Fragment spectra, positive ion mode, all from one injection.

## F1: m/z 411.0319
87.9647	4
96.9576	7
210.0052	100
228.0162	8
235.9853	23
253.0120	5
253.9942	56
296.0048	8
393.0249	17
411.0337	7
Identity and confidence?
Ranked ion formulas (unconfirmed): C16H15N2O7S2+ (77% of fragment height). The first would be C16H14N2O7S2 as [M+H]+. Assuming C16H15N2O7S2+: peaks explained: 296.0048 C12H10NO4S2+, 253.9942 C10H8NO3S2+, 253.0120 C6H9N2O7S+, 235.9853 C6H6NO7S+, 210.0052 C9H8NOS2+. Retention 20 s.

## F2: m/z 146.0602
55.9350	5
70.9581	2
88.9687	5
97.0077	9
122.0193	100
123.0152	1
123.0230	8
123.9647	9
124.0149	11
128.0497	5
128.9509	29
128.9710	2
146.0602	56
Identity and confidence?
Ion formula C9H8NO+; adduct and structure open. Possibly formed in the source. Some main peaks are unassigned, so the spectrum may be mixed. Retention 32 s.

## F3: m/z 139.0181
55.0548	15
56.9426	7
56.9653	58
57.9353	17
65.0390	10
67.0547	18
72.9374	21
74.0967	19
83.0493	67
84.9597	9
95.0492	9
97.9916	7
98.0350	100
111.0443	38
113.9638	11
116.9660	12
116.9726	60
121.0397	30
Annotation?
Reads as inorganic or metal-containing ion. A better scan would help confirm this. (p = 0.78). Retention 19 s.

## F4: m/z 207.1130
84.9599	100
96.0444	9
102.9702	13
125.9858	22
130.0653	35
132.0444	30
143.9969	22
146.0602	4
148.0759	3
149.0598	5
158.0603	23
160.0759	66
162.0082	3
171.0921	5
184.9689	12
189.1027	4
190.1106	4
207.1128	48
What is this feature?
Ion formula C11H15N2O2+; adduct and structure open. Retention 36 s.

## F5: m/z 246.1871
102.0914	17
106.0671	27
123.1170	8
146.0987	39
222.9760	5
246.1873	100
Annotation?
Unknown. Retention 18 s.

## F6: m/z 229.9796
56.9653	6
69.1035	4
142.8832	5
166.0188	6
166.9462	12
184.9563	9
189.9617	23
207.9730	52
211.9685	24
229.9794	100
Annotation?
Reads as inorganic or metal-containing ion. (p = 0.65). Retention 24 s.

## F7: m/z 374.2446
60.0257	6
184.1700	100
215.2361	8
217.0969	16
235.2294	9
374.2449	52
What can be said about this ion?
Ranked ion formulas (unconfirmed): C21H32N3O3+ (89% of fragment height). The first would be C21H31N3O3 as [M+H]+. Assuming C21H32N3O3+: peaks explained: 217.0969 C12H13N2O2+, 184.1700 C11H22NO+. Retention 136 s.

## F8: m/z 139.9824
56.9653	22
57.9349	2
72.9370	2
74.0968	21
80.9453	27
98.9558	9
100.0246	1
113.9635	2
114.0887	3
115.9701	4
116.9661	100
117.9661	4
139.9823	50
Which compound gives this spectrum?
Reads as inorganic or metal-containing ion. (p = 0.80). Retention 99 s.

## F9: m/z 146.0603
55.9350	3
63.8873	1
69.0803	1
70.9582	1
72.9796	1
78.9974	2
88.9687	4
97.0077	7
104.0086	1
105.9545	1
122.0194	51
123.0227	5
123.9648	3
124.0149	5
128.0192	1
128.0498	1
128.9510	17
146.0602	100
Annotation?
Ion formula probably C9H8NO+. The call may need more than this one scan. Retention 68 s.

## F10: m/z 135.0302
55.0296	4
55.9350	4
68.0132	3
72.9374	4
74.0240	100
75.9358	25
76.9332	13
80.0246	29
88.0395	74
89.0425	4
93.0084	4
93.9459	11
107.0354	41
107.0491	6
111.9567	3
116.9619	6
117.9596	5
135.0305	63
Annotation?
Ion formula probably C5H3N4O+. A better scan would help confirm this. Some main peaks are unassigned, so the spectrum may be mixed. Retention 23 s.

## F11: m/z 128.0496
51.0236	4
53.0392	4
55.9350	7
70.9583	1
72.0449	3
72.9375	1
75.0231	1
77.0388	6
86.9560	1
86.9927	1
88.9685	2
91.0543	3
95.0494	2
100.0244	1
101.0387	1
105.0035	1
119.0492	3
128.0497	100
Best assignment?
Ion formula probably C9H6N+. Retention 70 s.

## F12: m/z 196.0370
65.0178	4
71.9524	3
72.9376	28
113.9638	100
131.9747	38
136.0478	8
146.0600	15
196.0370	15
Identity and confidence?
Reads as inorganic or metal-containing ion. (p = 0.80). Retention 72 s.

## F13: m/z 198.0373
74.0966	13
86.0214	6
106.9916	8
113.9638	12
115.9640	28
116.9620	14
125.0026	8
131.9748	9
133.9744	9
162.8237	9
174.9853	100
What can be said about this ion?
Reads as inorganic or metal-containing ion. (p = 0.65). Retention 26 s.

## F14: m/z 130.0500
56.9653	2
60.0561	15
70.0291	5	C3H4NO+ (loss of C2H4O2)
70.0655	26
70.9421	4
71.0495	29	C4H7O+ (loss of CHNO2)
71.9297	3
72.9374	3
84.0448	2
86.0715	4
88.0395	100	C3H6NO2+ (loss of C2H2O)
88.0758	3
88.9526	3
89.9400	3
97.0078	7
107.9506	3
111.9685	2
125.9612	4
Annotation?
Likely formula C5H7NO3 ([M+H]+, ion C5H8NO3+). (p = 0.82). Retention 18 s.

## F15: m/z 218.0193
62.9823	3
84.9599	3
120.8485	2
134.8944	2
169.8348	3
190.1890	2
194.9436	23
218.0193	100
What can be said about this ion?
Reads as inorganic or metal-containing ion. (p = 0.65). Retention 73 s.

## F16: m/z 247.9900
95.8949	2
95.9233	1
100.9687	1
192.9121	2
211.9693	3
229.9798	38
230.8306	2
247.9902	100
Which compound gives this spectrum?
Reads as inorganic or metal-containing ion. (p = 0.65). Retention 25 s.

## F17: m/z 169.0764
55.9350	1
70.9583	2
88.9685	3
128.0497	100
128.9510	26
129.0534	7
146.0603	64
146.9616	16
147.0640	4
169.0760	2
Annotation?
Likely calcium adduct ion: CaC5H13N4+. (p = 0.74). Retention 70 s.

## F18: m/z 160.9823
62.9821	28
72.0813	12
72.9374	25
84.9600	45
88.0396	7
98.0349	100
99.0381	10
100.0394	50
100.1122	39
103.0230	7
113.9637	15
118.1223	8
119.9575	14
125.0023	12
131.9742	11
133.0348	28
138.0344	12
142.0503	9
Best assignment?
Unknown. Retention 16 s.

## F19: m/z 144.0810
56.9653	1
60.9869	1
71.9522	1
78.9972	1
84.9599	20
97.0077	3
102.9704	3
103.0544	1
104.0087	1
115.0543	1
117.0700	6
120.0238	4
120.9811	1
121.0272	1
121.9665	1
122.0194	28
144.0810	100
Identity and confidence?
Ion formula C10H10N+; adduct and structure open. Possibly formed in the source. Retention 95 s.

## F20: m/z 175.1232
132.0810	21	C9H10N+ (loss of C2H5N)
133.0848	1
144.0810	100	C10H10N+ (loss of CH5N)
145.0846	5
146.0602	10
147.0639	8
Annotation?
[M+H]+ of C11H14N2; best candidate, uncertain: N-Methyltryptamine, CNCCc1c[nH]c2ccccc12. Class: Indoles and derivatives. (p = 0.66). Retention 97 s.
Ranked candidates for C11H14N2 [M+H]+: 0.66 N-Methyltryptamine, CNCCc1c[nH]c2ccccc12; 0.34 not listed

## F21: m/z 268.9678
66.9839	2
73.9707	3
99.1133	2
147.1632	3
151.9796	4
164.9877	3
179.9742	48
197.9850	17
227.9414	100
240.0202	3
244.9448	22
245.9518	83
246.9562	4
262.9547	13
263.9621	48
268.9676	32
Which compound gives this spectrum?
Reads as inorganic or metal-containing ion. (p = 0.80). Retention 24 s.

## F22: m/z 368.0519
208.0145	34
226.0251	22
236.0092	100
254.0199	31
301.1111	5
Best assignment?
Ranked ion formulas (unconfirmed): C17H10N3O7+ (92% of fragment height). Precursor loses C5H8O4 to 236.0092. Retention 24 s.

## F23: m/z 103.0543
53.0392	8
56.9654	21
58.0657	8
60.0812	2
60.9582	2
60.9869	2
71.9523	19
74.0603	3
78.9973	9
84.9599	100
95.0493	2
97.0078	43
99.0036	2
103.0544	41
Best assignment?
Ion formula probably C8H7+. The call may need more than this one scan. Some main peaks are unassigned, so the spectrum may be mixed. Retention 140 s.

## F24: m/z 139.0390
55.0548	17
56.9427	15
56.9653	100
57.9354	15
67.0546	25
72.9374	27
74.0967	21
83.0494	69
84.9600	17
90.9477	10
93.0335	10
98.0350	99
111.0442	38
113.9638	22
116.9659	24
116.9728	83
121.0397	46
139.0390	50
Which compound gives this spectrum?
Ion formula probably C7H7O3+. Some main peaks are unassigned, so the spectrum may be mixed. Retention 20 s.

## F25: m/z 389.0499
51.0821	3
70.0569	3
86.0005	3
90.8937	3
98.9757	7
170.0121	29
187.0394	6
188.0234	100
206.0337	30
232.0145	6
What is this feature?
Ranked ion formulas (unconfirmed): C12H19KN2O8P+ (85% of fragment height). Retention 21 s.

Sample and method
MS platform: Q Exactive
This injection: material: Sigma chemical standard mixture; method: C18 reversed-phase UHPLC, Q Exactive, LC-MS/MS; run type: standard
Title: ONR - Primary - Standards
Keywords: metabolomics, ONR, SEED, Standards
